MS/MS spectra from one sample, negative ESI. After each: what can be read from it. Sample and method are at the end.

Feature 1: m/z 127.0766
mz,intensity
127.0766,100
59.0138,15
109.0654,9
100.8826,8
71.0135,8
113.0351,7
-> Ion C7H11O2-, likely [M-H]- of C7H12O2; structure open. Energy setting: 27.5.
Structure candidates for C7H12O2 [M-H]-, most likely first: delta-heptenoic acid, CC=CCCCC(=O)O (37%); 5-methyl-5-hexenoic acid, C=C(C)CCCC(=O)O (7%); none of these (56%)
Peak assignments: 127.0766 precursor; 109.0654 C7H9O- loss of H2O; 71.0135 C3H3O2- loss of C4H8; 59.0138 C2H3O2- loss of C5H8

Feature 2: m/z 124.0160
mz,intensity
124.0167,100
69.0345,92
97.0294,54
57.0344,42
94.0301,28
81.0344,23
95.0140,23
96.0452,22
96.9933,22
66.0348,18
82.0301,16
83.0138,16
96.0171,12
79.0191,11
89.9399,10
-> Small ions: 95.0140 C5H3O2-, 83.0138 C4H3O2-, 79.0191 C5H3O-, 69.0345 C4H5O-, 57.0344 C3H5O-. Formula: undetermined. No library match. Energy setting: 27.5.

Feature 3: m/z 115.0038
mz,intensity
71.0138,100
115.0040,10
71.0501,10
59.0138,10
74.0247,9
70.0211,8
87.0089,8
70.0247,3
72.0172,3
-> Ion C4H3O4-, likely [M-H]- of C4H4O4; structure open. The call may need more than this one scan. Energy setting: 27.5.
Structure candidates for C4H4O4 [M-H]-, most likely first: Fumaric acid, O=C(O)C=CC(=O)O (47%); none of these (53%)
Peak assignments: 115.0040 precursor; 87.0089 C3H3O3- loss of CO; 71.0138 C3H3O2- loss of CO2; 59.0138 C2H3O2- loss of C2O2

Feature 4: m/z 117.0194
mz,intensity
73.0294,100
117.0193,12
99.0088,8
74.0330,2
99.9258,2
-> Likely Succinic acid, O=C(O)CCC(=O)O (C4H6O4, [M-H]-). Energy setting: 27.5.
Structure candidates for C4H6O4 [M-H]-, most likely first: Succinic acid, O=C(O)CCC(=O)O (73%); none of these (27%)
Peak assignments: 117.0193 precursor; 99.0088 C4H3O3- loss of H2O; 73.0294 C3H5O2- loss of CO2

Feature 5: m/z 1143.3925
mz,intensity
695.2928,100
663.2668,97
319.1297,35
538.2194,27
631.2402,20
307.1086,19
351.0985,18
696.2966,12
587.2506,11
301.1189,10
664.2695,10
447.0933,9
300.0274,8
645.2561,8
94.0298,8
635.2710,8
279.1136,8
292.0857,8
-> Small ions: 94.0298 C5H4NO-. Formula: undetermined. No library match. Energy setting: 27.5.

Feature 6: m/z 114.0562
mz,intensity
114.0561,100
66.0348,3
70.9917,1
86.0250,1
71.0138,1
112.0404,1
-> [M-H]- of C5H9NO2; a weak lead is Proline, O=C(O)C1CCCN1 or something close to it. Energy setting: 27.5.
Structure candidates for C5H9NO2 [M-H]-, most likely first: Proline, O=C(O)C1CCCN1 (41%); 2,3-dimethylaziridine-2-carboxylic acid, CC1NC1(C)C(=O)O (in silico) (3%); none of these (56%)
Peak assignments: 114.0561 precursor; 86.0250 C3H4NO2- loss of C2H4; 71.0138 C3H3O2- loss of C2H5N; 66.0348 C4H4N- loss of CH4O2

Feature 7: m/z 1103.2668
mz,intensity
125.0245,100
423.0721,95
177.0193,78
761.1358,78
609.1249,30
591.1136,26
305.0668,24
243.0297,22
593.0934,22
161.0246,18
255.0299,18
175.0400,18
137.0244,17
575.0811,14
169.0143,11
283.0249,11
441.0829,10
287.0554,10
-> Ion C53H51O26-, likely [M+CH3COO]- of C51H48O24; structure open. Energy setting: 27.5.
Peak assignments: 761.1358 C37H29O18-; 609.1249 C30H25O14-; 441.0829 C22H17O10-; 423.0721 C22H15O9-; 305.0668 C15H13O7-; 243.0297 C13H7O5-; 177.0193 C9H5O4-; 175.0400 C10H7O3-; 169.0143 C7H5O5-; 161.0246 C9H5O3-; 137.0244 C7H5O3-; 125.0245 C6H5O3-

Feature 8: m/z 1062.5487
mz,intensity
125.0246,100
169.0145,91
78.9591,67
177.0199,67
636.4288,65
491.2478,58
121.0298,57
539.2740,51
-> [M+HCOO]- of C50H83NO20; a weak lead is Demissine, CC1CCC2C(C)C3C(CC4C5CCC6CC(OC7OC(CO)C(OC8OC(CO)C(O)C(OC9OCC(O)C(O)C9O)C8OC8OC(CO)C(O)C(O)C8O)C(O)C7O)CCC6(C)C5CCC43C)N2C1 or something close to it. Energy setting: 27.5.
Structure candidates for C50H83NO20 [M+HCOO]-, most likely first: Demissine, CC1CCC2C(C)C3C(CC4C5CCC6CC(OC7OC(CO)C(OC8OC(CO)C(O)C(OC9OCC(O)C(O)C9O)C8OC8OC(CO)C(O)C(O)C8O)C(O)C7O)CCC6(C)C5CCC43C)N2C1 (65%); none of these (35%)
Peak assignments: 636.4288 C39H58NO6-; 491.2478 C33H33NO3-•; 177.0199 C9H5O4-; 169.0145 C7H5O5-; 125.0246 C6H5O3-; 121.0298 C7H5O2-

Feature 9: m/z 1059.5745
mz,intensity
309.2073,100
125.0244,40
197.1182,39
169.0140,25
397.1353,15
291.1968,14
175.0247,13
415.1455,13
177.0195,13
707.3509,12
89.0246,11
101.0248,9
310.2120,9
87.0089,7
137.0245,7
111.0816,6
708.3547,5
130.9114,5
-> Small ions: 125.0244 C6H5O3-, 111.0816 C7H11O-, 101.0248 C4H5O3-, 89.0246 C3H5O3-, 87.0089 C3H3O3-. Formula: undetermined. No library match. Energy setting: 27.5.

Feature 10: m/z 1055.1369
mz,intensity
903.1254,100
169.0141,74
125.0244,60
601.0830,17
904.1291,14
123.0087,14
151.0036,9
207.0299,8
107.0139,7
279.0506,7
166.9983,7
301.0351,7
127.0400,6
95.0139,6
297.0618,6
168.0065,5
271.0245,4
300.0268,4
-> Tentative composition C49H35O27-. Energy setting: 27.5.
Peak assignments: 903.1254 C42H31O23-; 601.0830 C27H21O16-; 301.0351 C15H9O7-; 297.0618 C13H13O8-; 279.0506 C13H11O7-; 207.0299 C10H7O5-; 169.0141 C7H5O5-; 127.0400 C6H7O3-; 125.0244 C6H5O3-; 95.0139 C5H3O2-

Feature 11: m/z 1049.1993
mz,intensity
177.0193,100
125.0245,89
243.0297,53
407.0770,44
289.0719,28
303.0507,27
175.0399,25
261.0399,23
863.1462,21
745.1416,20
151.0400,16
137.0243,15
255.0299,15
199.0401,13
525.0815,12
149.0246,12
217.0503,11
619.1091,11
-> Small ions: 125.0245 C6H5O3-. Formula: undetermined. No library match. Energy setting: 27.5.

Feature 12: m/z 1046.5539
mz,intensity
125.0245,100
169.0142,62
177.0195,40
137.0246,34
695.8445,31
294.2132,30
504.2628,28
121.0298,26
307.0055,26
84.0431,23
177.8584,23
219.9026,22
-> Tentative composition C51H84NO21-. Energy setting: 27.5.
Peak assignments: 177.0195 C9H5O4-; 169.0142 C7H5O5-; 137.0246 C7H5O3-; 125.0245 C6H5O3-; 121.0298 C7H5O2-

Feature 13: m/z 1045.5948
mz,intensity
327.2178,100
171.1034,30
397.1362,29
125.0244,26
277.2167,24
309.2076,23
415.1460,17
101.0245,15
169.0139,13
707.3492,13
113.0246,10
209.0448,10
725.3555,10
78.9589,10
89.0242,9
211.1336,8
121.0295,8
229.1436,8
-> Tentative composition C53H89O20-. Energy setting: 27.5.
Peak assignments: 707.3492 C33H55O16-; 415.1460 C15H27O13-; 397.1362 C15H25O12-; 327.2178 C18H31O5-; 309.2076 C18H29O4-; 211.1336 C12H19O3-; 171.1034 C9H15O3-; 169.0139 C7H5O5-; 125.0244 C6H5O3-; 121.0295 C7H5O2-; 113.0246 C5H5O3-; 101.0245 C4H5O3-; 89.0242 C3H5O3-

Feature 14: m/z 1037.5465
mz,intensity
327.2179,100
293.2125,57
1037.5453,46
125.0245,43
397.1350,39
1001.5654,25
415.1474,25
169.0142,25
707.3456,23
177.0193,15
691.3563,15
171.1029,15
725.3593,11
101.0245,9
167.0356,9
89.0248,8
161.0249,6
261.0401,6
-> Small ions: 171.1029 C9H15O3-, 125.0245 C6H5O3-, 101.0245 C4H5O3-, 89.0248 C3H5O3-. Formula: undetermined. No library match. Energy setting: 27.5.

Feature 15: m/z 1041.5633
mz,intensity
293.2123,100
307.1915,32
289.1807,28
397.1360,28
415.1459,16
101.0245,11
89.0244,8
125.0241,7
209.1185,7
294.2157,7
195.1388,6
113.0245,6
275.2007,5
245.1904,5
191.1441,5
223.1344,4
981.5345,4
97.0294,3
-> Small ions: 125.0241 C6H5O3-, 113.0245 C5H5O3-, 101.0245 C4H5O3-, 89.0244 C3H5O3-. Formula: undetermined. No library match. Energy setting: 27.5.

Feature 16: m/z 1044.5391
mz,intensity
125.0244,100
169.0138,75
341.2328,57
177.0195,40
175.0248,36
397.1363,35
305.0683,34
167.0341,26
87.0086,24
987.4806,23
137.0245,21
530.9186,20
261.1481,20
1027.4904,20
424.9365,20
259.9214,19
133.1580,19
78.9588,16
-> Tentative composition C51H82NO21-. Energy setting: 27.5.
Peak assignments: 987.4806 C48H75O21- loss of C3H7N; 397.1363 C15H25O12-; 341.2328 C19H33O5-; 177.0195 C9H5O4-; 175.0248 C6H7O6-; 169.0138 C7H5O5-; 137.0245 C7H5O3-; 125.0244 C6H5O3-; 87.0086 C3H3O3-

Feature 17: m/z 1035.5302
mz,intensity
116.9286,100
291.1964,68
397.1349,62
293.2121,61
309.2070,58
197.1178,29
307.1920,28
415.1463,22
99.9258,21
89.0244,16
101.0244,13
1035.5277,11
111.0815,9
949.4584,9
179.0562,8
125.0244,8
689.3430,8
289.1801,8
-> Small ions: 125.0244 C6H5O3-, 111.0815 C7H11O-, 101.0244 C4H5O3-, 89.0244 C3H5O3-. Often a marker: 89.0244 (lactate); isomers are possible. Formula: undetermined. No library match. Energy setting: 27.5.

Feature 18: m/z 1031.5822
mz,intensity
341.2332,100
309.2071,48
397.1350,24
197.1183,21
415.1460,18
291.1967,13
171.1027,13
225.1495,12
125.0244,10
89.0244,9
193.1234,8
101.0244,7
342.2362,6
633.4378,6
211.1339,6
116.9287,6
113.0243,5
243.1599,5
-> Small ions: 171.1027 C9H15O3-, 125.0244 C6H5O3-, 101.0244 C4H5O3-, 89.0244 C3H5O3-. Formula: undetermined. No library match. Energy setting: 27.5.

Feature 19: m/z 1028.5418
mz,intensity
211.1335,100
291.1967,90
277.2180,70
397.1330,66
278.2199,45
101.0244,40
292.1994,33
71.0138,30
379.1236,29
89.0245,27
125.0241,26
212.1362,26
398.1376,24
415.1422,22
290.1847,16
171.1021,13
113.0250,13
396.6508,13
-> Small ions: 125.0241 C6H5O3-, 113.0250 C5H5O3-, 101.0244 C4H5O3-, 89.0245 C3H5O3-, 71.0138 C3H3O2-. Often a marker: 89.0245 (lactate); isomers are possible. Formula: undetermined. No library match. Energy setting: 27.5.

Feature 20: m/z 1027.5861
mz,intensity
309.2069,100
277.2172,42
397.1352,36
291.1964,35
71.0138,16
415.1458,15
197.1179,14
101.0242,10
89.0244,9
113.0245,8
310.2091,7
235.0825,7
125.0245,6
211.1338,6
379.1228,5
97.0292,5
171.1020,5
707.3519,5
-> Small ions: 125.0245 C6H5O3-, 113.0245 C5H5O3-, 101.0242 C4H5O3-, 97.0292 C5H5O2-, 89.0244 C3H5O3-, 71.0138 C3H3O2-. Formula: undetermined. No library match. Energy setting: 27.5.

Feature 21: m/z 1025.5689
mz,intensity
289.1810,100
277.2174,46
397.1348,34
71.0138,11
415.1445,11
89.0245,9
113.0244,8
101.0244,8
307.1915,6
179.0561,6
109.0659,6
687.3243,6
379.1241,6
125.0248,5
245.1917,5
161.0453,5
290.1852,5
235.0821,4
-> Small ions: 125.0248 C6H5O3-, 113.0244 C5H5O3-, 109.0659 C7H9O-, 101.0244 C4H5O3-, 89.0245 C3H5O3-, 71.0138 C3H3O2-. Formula: undetermined. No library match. Energy setting: 27.5.

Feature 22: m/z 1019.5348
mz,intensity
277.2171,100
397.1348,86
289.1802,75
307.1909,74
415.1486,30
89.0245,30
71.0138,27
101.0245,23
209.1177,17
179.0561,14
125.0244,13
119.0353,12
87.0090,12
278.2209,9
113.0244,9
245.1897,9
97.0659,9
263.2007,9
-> Small ions: 125.0244 C6H5O3-, 119.0353 C4H7O4-, 113.0244 C5H5O3-, 101.0245 C4H5O3-, 97.0659 C6H9O-, 89.0245 C3H5O3-, 87.0090 C3H3O3-, 71.0138 C3H3O2-. Often a marker: 89.0245 (lactate); isomers are possible. Formula: undetermined. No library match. Energy setting: 27.5.

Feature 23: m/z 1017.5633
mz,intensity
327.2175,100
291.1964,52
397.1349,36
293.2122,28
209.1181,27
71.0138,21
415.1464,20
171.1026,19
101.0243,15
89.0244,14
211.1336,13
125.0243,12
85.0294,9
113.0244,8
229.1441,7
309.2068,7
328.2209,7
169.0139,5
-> Small ions: 171.1026 C9H15O3-, 125.0243 C6H5O3-, 113.0244 C5H5O3-, 101.0243 C4H5O3-, 89.0244 C3H5O3-, 85.0294 C4H5O2-, 71.0138 C3H3O2-. Formula: undetermined. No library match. Energy setting: 27.5.

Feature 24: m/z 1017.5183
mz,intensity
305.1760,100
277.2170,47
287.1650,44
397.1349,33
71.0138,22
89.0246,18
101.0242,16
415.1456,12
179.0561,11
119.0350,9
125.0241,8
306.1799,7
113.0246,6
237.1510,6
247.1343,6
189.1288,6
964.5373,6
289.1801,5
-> Tentative composition C52H77N2O18-. Energy setting: 27.5.
Peak assignments: 305.1760 C18H25O4-; 287.1650 C18H23O3-; 277.2170 C18H29O2-; 247.1343 C15H19O3-; 189.1288 C13H17O-; 179.0561 C6H11O6-; 125.0241 C6H5O3-; 119.0350 C4H7O4-; 113.0246 C5H5O3-; 101.0242 C4H5O3-; 89.0246 C3H5O3-; 71.0138 C3H3O2-

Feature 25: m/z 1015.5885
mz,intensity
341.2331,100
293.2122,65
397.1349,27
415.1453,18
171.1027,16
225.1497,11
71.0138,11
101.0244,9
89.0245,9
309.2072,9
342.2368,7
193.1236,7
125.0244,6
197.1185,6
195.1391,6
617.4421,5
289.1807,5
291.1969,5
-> Small ions: 171.1027 C9H15O3-, 125.0244 C6H5O3-, 101.0244 C4H5O3-, 89.0245 C3H5O3-, 71.0138 C3H3O2-. Formula: undetermined. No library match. Energy setting: 27.5.

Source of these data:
Study organism: Calliandra haematocephala
Mass spectrometer: Q Exactive
Data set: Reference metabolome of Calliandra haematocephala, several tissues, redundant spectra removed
